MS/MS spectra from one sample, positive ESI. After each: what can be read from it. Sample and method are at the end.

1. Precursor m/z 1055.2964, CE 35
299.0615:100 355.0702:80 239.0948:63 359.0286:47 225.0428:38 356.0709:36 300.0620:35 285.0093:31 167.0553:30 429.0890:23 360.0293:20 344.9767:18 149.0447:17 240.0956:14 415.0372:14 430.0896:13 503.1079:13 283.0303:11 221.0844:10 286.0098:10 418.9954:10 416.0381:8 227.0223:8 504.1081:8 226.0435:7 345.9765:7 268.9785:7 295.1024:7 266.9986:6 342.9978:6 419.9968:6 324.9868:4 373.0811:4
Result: Likely siloxane background ion. Confidence 0.95. RT 634 s.

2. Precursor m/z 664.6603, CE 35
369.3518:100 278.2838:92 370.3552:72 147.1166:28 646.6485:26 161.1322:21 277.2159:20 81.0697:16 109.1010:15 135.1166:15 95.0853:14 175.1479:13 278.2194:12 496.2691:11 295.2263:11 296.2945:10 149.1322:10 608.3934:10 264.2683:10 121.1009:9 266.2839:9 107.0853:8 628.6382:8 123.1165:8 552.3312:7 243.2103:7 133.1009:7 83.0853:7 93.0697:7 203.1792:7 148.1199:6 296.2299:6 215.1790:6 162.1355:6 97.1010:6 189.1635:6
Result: The ion is C43H86NO3+. Confidence 0.92. The spectrum may be mixed. RT 636 s.
Assigned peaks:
- m/z 646.6485 C43H84NO2+
- m/z 628.6382 C43H82NO+
- m/z 296.2945 C19H38NO+
- m/z 295.2263 C18H31O3+
- m/z 278.2838 C19H36N+
- m/z 277.2159 C18H29O2+
- m/z 266.2839 C18H36N+
- m/z 264.2683 C18H34N+
- m/z 243.2103 C18H27+
- m/z 215.1790 C16H23+
- m/z 203.1792 C15H23+
- m/z 189.1635 C14H21+
- m/z 175.1479 C13H19+
- m/z 161.1322 C12H17+
- m/z 149.1322 C11H17+
- m/z 147.1166 C11H15+
- m/z 135.1166 C10H15+
- m/z 123.1165 C9H15+
- m/z 121.1009 C9H13+
- m/z 109.1010 C8H13+
- m/z 107.0853 C8H11+
- m/z 97.1010 C7H13+
- m/z 95.0853 C7H11+
- m/z 93.0697 C7H9+
- m/z 83.0853 C6H11+
- m/z 81.0697 C6H9+

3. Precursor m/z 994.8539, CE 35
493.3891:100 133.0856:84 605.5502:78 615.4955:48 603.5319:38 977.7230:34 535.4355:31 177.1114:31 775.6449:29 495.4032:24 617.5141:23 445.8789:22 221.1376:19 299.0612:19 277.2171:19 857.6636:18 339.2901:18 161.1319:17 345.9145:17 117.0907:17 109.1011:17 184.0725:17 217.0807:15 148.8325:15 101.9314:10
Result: Small ions: 161.1319 C12H17+, 117.0907 C6H13O2+, 109.1011 C8H13+. RT 640 s.

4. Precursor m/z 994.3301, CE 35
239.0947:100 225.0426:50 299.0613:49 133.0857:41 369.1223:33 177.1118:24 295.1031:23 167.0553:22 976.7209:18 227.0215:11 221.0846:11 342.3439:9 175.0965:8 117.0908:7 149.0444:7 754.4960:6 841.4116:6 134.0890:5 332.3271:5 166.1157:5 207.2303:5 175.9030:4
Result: Likely siloxane background ion. Confidence 0.95. The spectrum may be mixed. RT 646 s.

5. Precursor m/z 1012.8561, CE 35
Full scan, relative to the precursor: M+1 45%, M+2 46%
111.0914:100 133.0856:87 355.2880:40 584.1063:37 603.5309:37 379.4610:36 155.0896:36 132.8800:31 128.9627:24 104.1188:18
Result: Small ions: 111.0914 C6H11N2+. RT 651 s.

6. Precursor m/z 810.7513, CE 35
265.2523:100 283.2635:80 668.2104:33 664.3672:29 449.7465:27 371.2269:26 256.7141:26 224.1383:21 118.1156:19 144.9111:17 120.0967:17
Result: The ion is C50H100NO6+. A better scan would help confirm this. RT 652 s.

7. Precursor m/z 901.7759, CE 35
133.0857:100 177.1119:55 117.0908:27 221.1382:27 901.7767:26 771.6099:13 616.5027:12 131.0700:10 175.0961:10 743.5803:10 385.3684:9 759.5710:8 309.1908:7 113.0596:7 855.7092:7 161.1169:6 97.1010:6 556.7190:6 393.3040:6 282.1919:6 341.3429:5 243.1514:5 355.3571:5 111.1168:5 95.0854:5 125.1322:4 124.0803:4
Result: Small ions: 161.1169 C8H17O3+, 131.0700 C6H11O3+, 117.0908 C6H13O2+, 113.0596 C6H9O2+, 97.1010 C7H13+. RT 673 s.

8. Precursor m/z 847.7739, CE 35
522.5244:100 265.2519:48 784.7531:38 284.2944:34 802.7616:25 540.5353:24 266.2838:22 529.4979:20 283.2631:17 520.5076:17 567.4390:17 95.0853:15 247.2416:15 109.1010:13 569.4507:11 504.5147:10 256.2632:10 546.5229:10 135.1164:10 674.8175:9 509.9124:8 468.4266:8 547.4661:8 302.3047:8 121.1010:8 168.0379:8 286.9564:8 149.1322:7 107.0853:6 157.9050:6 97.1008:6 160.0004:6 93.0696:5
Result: Tentative composition C54H103O6+. A better scan would help confirm this. RT 675 s.

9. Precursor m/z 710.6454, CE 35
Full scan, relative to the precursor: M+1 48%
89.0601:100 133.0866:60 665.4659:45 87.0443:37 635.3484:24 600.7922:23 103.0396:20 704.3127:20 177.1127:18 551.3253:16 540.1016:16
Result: Small ions: 89.0601 C4H9O2+, 87.0443 C4H7O2+. Possible markers: 89.0601 (polyethylene glycol unit). RT 679 s.

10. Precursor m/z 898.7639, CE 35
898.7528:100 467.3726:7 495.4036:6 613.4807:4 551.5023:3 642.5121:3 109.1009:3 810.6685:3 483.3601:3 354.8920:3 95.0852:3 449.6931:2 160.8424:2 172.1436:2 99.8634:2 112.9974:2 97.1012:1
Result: Small ions: 172.1436 C8H18N3O+, 109.1009 C8H13+, 97.1012 C7H13+, 95.0852 C7H11+. RT 679 s.

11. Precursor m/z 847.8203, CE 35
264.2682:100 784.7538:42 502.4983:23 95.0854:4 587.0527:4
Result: Tentative composition C54H107N2O4+. Confidence 0.65. RT 682 s.
Ranked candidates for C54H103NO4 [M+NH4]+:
- CCCCCCCCC=CCCCCCCCCCC(=O)OCC(NC(=O)CCCCCCCCCCCCCCC)C(O)C=CCCCCCCCCCCCCC (in silico), p=18%
- something else, p=82%
Assigned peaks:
- m/z 784.7538 C52H98NO3+
- m/z 502.4983 C34H64NO+
- m/z 264.2682 C18H34N+
- m/z 95.0854 C7H11+

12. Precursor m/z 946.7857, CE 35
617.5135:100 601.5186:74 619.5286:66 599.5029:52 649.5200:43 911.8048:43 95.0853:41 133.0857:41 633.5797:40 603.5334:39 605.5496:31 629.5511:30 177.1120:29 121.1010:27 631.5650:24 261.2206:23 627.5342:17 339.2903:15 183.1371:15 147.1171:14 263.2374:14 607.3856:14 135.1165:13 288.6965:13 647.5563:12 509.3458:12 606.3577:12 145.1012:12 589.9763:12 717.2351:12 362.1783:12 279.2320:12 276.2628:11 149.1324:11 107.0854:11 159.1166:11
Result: Tentative composition C61H104NO6+. Confidence 0.87. The spectrum may be mixed. RT 686 s.
Assigned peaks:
- m/z 649.5200 C43H69O4+
- m/z 633.5797 C41H77O4+
- m/z 631.5650 C41H75O4+
- m/z 627.5342 C41H71O4+
- m/z 619.5286 C39H71O5+
- m/z 617.5135 C39H69O5+
- m/z 605.5496 C39H73O4+
- m/z 603.5334 C39H71O4+
- m/z 601.5186 C39H69O4+
- m/z 599.5029 C39H67O4+
- m/z 339.2903 C24H37N+•
- m/z 279.2320 C18H31O2+
- m/z 263.2374 C18H31O+
- m/z 261.2206 C18H29O+
- m/z 183.1371 C11H19O2+
- m/z 159.1166 C12H15+
- m/z 149.1324 C11H17+
- m/z 147.1171 C11H15+
- m/z 145.1012 C11H13+
- m/z 135.1165 C10H15+
- m/z 121.1010 C9H13+
- m/z 107.0854 C8H11+
- m/z 95.0853 C7H11+

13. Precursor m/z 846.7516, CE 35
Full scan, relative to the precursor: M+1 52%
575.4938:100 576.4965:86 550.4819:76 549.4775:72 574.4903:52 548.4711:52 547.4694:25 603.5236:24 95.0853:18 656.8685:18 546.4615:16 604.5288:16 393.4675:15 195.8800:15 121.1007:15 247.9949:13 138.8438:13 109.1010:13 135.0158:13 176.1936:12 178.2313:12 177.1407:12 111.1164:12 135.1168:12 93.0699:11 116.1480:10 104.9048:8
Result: The ion is C53H100NO6+. RT 691 s.

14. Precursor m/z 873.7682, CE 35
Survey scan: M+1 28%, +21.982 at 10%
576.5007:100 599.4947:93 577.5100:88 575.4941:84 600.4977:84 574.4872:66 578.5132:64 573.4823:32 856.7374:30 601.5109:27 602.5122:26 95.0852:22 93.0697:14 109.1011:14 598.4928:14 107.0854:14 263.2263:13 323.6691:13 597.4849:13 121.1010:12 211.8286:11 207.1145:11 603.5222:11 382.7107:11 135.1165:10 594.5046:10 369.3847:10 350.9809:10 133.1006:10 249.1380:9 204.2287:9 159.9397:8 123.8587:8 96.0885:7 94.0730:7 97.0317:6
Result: Tentative composition C55H102NO6+. The selected precursor is its M+1 isotope peak. RT 701 s.

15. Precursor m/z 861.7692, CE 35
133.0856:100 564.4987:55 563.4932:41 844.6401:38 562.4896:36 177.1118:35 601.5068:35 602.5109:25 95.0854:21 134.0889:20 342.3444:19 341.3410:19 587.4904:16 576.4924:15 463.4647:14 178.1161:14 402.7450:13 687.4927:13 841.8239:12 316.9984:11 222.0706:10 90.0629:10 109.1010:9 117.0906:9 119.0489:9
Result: The ion is C54H102NO6+. The selected precursor is its M+1 isotope peak. Confidence 0.92. The spectrum may be mixed. RT 712 s.

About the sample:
Acquired on: Obitrap ID-X Tribrid
Run type: pooled QC
Method: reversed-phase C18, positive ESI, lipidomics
Run details: material: Bone
Project: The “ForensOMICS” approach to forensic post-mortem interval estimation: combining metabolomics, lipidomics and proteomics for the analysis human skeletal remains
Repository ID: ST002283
